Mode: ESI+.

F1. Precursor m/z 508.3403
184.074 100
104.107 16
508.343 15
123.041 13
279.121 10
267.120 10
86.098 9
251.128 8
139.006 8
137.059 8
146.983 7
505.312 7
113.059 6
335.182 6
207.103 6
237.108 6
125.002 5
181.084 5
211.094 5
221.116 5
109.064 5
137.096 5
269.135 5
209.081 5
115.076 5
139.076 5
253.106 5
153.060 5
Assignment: Likely the lipid LPC 17:1 (C25H50NO7P, [M+H]+). RT = 6.9 min.
Annotated peaks: 86.098: C5H12N+ | 104.107: C5H14NO+ | 115.076: C6H11O2+ | 137.096: C9H13O+ | 139.076: C8H11O2+ | 184.074: C5H15NO4P+ | 207.103: C12H15O3+ | 508.343: C25H51NO7P+ (precursor)

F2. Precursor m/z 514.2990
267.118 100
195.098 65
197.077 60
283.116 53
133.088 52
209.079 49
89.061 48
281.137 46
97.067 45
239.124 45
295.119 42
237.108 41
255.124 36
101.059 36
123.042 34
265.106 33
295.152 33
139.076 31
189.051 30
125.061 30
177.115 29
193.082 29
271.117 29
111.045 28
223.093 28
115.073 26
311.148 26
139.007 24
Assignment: By mass alone: 125.061 C7H9O2+, 111.045 C6H7O2+. RT = 4.4 min

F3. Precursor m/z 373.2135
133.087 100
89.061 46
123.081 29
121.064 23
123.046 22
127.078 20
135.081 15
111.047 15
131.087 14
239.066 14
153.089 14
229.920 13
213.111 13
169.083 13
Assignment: By mass alone: 135.081 C9H11O+, 133.087 C6H13O3+, 131.087 C10H11+, 89.061 C4H9O2+. RT = 4.1 min

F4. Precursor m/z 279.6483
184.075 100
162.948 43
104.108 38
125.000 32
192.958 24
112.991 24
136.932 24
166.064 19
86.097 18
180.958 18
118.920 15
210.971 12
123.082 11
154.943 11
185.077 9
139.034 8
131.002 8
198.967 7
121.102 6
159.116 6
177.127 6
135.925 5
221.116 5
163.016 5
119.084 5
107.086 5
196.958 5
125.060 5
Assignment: No annotation. RT = 6.8 min

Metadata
Species named by the depositors: Homo sapiens
Mass spectrometer: maXis
Method: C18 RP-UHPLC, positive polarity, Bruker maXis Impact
Extract: ethanol
Data set: CIAO C18-LC-MS/MS Positive Polarity
Accession: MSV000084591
